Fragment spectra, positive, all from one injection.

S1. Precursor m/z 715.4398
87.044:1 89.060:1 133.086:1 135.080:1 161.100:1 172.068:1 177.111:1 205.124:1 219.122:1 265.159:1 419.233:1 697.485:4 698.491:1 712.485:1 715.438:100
Fragments with one fitting formula: 135.080 C9H11O+, 133.086 C6H13O3+, 89.060 C4H9O2+, 87.044 C4H7O2+. Commonly read as 133.086 (polyethylene glycol unit), 89.060 (polyethylene glycol unit), though other structures fit. No confident formula. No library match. Elutes at 414 s.

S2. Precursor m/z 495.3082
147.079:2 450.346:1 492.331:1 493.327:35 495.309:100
Ion formula probably C29H44NaO5+. This ion alone may not settle the call. Elutes at 421 s.

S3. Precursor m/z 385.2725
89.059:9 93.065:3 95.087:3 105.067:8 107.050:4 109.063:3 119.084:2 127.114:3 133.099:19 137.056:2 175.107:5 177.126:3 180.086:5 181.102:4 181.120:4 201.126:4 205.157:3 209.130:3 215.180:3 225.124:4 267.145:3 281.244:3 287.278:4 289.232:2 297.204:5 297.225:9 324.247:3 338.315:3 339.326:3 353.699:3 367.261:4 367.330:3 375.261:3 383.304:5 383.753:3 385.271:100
Neutral losses: H2O to 367.261. Fragments with one fitting formula: 89.059 C4H9O2+. Commonly read as 89.059 (polyethylene glycol unit), though other structures fit. No confident formula. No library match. Elutes at 422 s.

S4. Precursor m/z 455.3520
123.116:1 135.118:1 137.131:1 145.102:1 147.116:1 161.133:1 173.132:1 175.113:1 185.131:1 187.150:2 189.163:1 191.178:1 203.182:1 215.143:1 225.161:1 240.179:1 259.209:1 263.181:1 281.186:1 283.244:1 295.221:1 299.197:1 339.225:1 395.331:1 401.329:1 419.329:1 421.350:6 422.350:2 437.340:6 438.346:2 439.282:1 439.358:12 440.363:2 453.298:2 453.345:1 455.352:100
Ion formula C30H47O3+; adduct and structure open. Elutes at 424 s.

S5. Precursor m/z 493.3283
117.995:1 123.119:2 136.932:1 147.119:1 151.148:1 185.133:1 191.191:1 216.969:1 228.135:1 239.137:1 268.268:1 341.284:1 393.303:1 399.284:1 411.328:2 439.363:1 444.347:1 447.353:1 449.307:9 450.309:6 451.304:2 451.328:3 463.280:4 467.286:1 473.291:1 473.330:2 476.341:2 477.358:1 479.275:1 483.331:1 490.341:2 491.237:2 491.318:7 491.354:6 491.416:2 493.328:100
Ion formula probably C30H46NaO4+. Elutes at 424 s.

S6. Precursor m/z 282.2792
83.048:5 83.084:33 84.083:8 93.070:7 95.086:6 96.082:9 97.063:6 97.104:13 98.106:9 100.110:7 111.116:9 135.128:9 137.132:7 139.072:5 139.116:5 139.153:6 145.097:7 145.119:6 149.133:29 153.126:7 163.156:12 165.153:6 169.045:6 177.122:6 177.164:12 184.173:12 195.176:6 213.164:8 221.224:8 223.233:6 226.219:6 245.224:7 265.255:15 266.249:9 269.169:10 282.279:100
Ion formula probably C18H36NO+. Elutes at 425 s.

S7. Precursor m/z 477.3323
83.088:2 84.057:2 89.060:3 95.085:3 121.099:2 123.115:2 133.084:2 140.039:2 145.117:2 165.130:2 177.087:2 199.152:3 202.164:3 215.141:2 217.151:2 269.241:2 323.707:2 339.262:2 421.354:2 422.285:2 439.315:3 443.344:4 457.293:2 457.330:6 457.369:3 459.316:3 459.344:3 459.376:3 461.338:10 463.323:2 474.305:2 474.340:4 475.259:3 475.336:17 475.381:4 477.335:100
Neutral losses: H2S to 443.344. Fragments with one fitting formula: 95.085 C7H11+, 89.060 C4H9O2+. Commonly read as 89.060 (polyethylene glycol unit), though other structures fit. No confident formula. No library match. Elutes at 426 s.

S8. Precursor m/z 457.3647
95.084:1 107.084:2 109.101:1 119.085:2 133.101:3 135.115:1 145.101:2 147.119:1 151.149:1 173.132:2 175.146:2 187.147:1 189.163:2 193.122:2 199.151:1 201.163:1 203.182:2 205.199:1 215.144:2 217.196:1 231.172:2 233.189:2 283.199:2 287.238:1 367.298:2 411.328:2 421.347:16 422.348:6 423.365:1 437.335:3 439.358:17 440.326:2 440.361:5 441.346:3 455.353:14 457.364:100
Fragments with one fitting formula: 173.132 C13H17+, 145.101 C11H13+, 133.101 C10H13+, 119.085 C9H11+, 109.101 C8H13+. No confident formula. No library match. Elutes at 428 s.

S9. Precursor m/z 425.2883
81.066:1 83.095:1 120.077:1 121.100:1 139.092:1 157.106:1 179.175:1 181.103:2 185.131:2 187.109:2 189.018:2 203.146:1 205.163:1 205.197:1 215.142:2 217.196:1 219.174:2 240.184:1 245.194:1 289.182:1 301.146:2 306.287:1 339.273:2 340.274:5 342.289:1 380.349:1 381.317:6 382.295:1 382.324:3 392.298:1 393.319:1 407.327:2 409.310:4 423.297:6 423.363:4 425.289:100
Fragments with one fitting formula: 121.100 C9H13+. No confident formula. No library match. Elutes at 428 s.

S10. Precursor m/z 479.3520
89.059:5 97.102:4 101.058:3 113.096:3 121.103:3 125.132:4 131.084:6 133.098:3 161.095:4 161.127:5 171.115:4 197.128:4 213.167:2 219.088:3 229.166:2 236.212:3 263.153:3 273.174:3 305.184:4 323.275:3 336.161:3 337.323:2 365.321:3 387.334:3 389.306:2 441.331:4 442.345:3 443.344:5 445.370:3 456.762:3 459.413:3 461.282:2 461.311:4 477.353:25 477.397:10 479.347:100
Fragments with one fitting formula: 125.132 C9H17+, 89.059 C4H9O2+. Commonly read as 89.059 (polyethylene glycol unit), though other structures fit. No confident formula. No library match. Elutes at 428 s.

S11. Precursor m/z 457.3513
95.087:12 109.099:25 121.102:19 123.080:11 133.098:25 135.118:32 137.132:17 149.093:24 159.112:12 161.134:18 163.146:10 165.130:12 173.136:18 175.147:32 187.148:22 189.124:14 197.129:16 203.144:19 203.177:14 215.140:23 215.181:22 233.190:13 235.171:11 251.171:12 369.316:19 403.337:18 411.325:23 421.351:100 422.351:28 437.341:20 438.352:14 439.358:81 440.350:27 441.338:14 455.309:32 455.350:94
Fragments with one fitting formula: 137.132 C10H17+, 123.080 C8H11O+, 121.102 C9H13+. No confident formula. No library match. Elutes at 429 s.

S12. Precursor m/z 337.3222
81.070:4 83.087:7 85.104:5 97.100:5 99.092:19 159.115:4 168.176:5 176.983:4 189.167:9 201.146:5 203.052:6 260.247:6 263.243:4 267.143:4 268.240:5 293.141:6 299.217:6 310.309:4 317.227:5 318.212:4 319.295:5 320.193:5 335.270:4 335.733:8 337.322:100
Ion formula probably C21H41N2O+. A better scan would help confirm this. Elutes at 429 s.

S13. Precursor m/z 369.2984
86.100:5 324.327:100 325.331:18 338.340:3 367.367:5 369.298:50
Ion formula probably C20H42NaO4+. This ion alone may not settle the call. Elutes at 430 s.

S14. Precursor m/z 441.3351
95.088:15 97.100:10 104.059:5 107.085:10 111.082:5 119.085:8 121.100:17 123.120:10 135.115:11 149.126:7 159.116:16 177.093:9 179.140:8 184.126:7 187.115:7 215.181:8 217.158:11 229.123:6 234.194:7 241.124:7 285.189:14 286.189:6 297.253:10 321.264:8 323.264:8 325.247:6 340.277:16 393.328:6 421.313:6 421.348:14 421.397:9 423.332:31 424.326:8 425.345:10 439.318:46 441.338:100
Fragments with one fitting formula: 159.116 C12H15+, 119.085 C9H11+, 107.085 C8H11+. No confident formula. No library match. Elutes at 432 s.

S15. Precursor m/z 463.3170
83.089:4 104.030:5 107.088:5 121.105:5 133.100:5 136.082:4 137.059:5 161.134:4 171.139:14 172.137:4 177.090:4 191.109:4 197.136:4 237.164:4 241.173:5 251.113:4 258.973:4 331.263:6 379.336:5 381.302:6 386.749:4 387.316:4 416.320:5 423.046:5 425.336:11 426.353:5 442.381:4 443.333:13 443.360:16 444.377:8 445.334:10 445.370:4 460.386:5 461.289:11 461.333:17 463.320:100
Ion formula C29H44NaO3+; adduct and structure open. This ion alone may not settle the call. Elutes at 432 s.

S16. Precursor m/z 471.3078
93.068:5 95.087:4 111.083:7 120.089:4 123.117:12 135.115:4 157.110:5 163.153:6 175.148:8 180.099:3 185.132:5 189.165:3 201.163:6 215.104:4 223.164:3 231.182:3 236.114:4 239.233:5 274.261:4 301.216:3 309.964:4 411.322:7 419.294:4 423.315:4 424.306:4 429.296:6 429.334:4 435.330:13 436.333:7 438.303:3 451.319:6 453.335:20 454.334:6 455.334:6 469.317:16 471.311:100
Neutral losses: HCl to 435.330, C2H2O to 429.296. Fragments with one fitting formula: 123.117 C9H15+. No confident formula. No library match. Elutes at 434 s.
